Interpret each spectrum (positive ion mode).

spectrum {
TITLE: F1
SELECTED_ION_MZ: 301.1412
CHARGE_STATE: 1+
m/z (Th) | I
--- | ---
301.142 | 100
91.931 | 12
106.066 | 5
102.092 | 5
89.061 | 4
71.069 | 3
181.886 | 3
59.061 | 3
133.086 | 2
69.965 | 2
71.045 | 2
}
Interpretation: Low-mass fragments fit 106.066 C7H8N+, 89.061 C4H9O2+, 59.061 C2H7N2+. It comes off at 11.1 min.

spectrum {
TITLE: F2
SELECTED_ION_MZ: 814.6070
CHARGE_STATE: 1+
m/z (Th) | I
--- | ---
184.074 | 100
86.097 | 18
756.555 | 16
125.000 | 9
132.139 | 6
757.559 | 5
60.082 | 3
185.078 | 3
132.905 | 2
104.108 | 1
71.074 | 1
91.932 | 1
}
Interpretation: Low-mass fragments fit 132.139 C7H18NO+, 86.097 C5H12N+. It comes off at 11.2 min.

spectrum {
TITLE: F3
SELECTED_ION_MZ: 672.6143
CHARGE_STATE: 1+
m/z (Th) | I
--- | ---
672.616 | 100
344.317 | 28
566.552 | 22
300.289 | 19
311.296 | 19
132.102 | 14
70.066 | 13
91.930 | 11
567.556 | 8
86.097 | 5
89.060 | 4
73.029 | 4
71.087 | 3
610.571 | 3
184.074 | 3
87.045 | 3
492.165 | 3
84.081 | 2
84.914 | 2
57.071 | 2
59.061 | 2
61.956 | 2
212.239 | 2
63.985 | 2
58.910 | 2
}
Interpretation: Ion C40H82NO6+, likely [M+H]+ of C40H81NO6; structure open. It comes off at 11.2 min.
Annotated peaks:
- 57.071 C4H9+
- 70.066 C4H8N+
- 71.087 C5H11+
- 73.029 C3H5O2+
- 84.081 C5H10N+
- 86.097 C5H12N+
- 87.045 C4H7O2+
- 132.102 C6H14NO2+
- 212.239 C14H30N+
- 311.296 C20H39O2+
- 344.317 C20H42NO3+
- 566.552 C36H72NO3+
- 672.616 C40H82NO6+ precursor

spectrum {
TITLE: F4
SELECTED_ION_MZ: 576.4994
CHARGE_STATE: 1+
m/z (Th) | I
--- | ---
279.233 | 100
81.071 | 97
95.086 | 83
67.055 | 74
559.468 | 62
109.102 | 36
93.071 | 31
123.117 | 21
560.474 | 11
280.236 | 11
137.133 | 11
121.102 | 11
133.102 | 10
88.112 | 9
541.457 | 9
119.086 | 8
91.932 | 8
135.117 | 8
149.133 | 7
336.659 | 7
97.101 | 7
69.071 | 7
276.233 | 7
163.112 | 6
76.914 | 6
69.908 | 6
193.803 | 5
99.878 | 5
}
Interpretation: Ion C36H66NO4+, likely [M+NH4]+ of C36H62O4; structure open. It comes off at 11.2 min.
Annotated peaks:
- 67.055 C5H7+
- 69.071 C5H9+
- 81.071 C6H9+
- 93.071 C7H9+
- 95.086 C7H11+
- 97.101 C7H13+
- 109.102 C8H13+
- 119.086 C9H11+
- 121.102 C9H13+
- 123.117 C9H15+
- 133.102 C10H13+
- 135.117 C10H15+
- 137.133 C10H17+
- 149.133 C11H17+
- 163.112 C11H15O+
- 276.233 C18H30NO+
- 279.233 C18H31O2+
Structure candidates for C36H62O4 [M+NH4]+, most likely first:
- CCCCCC=CCC=CCCCCCCCC(=O)OC(C=CC=CCCCCCCCC(=O)O)CCCCC: 7%
- CCCCCC=CCC=CCCCCCCCC(=O)OC(CCCCCCC=CCC=CCCCCC)C(=O)O: 6%
- not listed: 87%

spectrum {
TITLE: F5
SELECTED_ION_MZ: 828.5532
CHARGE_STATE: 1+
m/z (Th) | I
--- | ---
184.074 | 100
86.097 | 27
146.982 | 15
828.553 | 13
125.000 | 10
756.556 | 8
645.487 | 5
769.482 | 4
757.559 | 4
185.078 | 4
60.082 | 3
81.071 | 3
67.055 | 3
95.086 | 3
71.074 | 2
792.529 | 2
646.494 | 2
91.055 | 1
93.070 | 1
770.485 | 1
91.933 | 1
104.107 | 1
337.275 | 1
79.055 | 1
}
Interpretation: Tentative composition C46H80NNaO8P+. Class: Glycerophospholipids. It comes off at 11.2 min.
Annotated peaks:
- 86.097 C5H12N+
- 146.982 C2H5NaO4P+
- 828.553 C46H80NNaO8P+ precursor

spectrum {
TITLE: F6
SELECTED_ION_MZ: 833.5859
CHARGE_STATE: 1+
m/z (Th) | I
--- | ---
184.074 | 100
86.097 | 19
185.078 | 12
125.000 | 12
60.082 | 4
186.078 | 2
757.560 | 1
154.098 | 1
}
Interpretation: A weak lead: PC 40:7, C48H82NO8P, [M+H]+. What was isolated is the M+1 isotope of that ion. It comes off at 11.2 min.

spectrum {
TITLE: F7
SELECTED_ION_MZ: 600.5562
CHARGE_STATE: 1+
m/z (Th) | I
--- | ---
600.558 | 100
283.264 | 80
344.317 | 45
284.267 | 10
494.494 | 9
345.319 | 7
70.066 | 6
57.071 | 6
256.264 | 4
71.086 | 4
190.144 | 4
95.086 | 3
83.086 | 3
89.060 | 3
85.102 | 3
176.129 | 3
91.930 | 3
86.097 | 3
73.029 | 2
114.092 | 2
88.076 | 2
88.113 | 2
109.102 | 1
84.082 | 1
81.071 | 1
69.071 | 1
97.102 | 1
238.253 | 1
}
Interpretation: Candidate ion formulas, none certain: C36H74NO5+ (86% of fragment height). Under C36H74NO5+: main product ions: 494.494 C32H64NO2+, 344.317 C20H42NO3+, 283.264 C18H35O2+, 256.264 C16H34NO+, 190.144 C9H20NO3+, 95.086 C7H11+, 83.086 C6H11+, 71.086 C5H11+, 57.071 C4H9+. It comes off at 11.2 min.

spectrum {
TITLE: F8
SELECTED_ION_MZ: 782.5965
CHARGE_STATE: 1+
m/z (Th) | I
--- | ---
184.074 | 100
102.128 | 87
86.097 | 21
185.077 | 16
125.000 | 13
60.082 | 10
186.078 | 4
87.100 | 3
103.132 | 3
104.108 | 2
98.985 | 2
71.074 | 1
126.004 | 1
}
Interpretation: Low-mass fragments fit 102.128 C6H16N+, 86.097 C5H12N+, 60.082 C3H10N+. It comes off at 11.3 min.

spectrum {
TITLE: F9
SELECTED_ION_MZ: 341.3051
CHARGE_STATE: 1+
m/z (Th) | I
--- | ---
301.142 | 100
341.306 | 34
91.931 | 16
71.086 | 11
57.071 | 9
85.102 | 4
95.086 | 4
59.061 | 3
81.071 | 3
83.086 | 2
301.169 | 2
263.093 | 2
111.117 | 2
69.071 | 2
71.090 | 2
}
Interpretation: Composition C21H41O3+; not identified further. Much of the strong signal is not assigned to this ion. It comes off at 11.3 min.

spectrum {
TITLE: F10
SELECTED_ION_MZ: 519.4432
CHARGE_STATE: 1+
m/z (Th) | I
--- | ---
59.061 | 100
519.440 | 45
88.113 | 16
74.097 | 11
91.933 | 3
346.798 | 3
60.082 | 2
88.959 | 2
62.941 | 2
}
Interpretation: Tentative composition C31H60NaO4+. Another ion of the same compound would help confirm this. Much of the strong signal is not assigned to this ion. It comes off at 11.3 min.

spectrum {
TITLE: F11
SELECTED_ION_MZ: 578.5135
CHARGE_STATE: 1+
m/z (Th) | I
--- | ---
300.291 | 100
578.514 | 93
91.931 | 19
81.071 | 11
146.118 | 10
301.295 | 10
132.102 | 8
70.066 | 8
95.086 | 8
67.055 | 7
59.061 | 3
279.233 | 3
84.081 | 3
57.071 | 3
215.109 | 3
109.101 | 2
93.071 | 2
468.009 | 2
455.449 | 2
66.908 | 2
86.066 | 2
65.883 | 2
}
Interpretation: Tentative composition C34H69NNaO4+. Another ion of the same compound would help confirm this. It comes off at 11.3 min.
Annotated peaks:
- 67.055 C5H7+
- 70.066 C4H8N+
- 81.071 C6H9+
- 95.086 C7H11+
- 132.102 C6H14NO2+
- 146.118 C7H16NO2+
- 300.291 C18H38NO2+
- 578.514 C34H69NNaO4+ precursor

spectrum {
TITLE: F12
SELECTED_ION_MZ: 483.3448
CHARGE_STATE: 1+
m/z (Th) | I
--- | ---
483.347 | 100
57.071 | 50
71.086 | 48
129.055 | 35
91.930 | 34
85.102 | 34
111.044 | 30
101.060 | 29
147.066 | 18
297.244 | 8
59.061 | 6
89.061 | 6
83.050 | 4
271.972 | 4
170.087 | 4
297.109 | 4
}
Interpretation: [M+Na]+ of C29H48O4; a weak lead is 2-O-(8-methylnonyl) 1-O-undecyl benzene-1,2-dicarboxylate, CCCCCCCCCCCOC(=O)c1ccccc1C(=O)OCCCCCCCC(C)C or something close to it. Another ion of the same compound would help confirm this. It comes off at 11.4 min.
Annotated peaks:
- 57.071 C4H9+
- 71.086 C5H11+
- 83.050 C5H7O+
- 85.102 C6H13+
- 101.060 C5H9O2+
- 111.044 C6H7O2+
- 129.055 C6H9O3+
- 147.066 C6H11O4+
- 483.347 C29H48NaO4+ precursor

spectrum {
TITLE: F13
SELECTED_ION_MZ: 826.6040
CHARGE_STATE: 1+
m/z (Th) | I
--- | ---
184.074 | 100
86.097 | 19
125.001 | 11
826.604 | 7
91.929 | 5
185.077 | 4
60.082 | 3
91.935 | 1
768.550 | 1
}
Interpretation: A weak lead: PC 38:4;O, C46H84NO9P, [M+H]+. This scan alone may not settle the call. It comes off at 11.5 min.
Annotated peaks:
- 86.097 C5H12N+
- 125.001 C2H6O4P+
- 826.604 C46H85NO9P+ precursor

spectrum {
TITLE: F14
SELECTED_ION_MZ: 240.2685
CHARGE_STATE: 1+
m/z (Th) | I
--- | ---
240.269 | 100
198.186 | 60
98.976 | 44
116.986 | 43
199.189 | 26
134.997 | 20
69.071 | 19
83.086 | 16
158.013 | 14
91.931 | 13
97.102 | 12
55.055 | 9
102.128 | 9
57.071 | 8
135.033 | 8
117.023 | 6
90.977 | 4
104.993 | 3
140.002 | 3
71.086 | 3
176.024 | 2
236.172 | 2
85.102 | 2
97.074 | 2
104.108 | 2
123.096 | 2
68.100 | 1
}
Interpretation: Tentative composition C16H34N+. May be an in-source fragment. Much of the strong signal is not assigned to this ion. It comes off at 11.5 min.

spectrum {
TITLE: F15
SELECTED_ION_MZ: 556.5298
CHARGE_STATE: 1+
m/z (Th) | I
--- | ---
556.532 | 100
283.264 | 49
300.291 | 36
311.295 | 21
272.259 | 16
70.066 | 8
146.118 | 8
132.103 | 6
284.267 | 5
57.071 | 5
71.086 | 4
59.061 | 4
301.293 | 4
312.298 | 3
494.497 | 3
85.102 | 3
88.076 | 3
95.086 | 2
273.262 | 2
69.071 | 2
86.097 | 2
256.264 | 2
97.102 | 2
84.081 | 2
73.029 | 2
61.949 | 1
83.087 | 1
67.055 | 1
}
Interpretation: Tentative composition C34H70NO4+. It comes off at 11.6 min.
Annotated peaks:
- 57.071 C4H9+
- 69.071 C5H9+
- 70.066 C4H8N+
- 71.086 C5H11+
- 85.102 C6H13+
- 88.076 C4H10NO+
- 95.086 C7H11+
- 132.103 C6H14NO2+
- 146.118 C7H16NO2+
- 272.259 C16H34NO2+
- 283.264 C18H35O2+
- 300.291 C18H38NO2+
- 311.295 C20H39O2+
- 494.497 C32H64NO2+ (loss of C2H6O2)
- 556.532 C34H70NO4+ precursor

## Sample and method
Organism: Homo sapiens
Mass spectrometer: Q-Exactive
Preparation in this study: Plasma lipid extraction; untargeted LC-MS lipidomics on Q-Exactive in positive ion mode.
Clinical group: normal control
Method: positive mode LC-MS, Q-Exactive
Material: plasma
Study: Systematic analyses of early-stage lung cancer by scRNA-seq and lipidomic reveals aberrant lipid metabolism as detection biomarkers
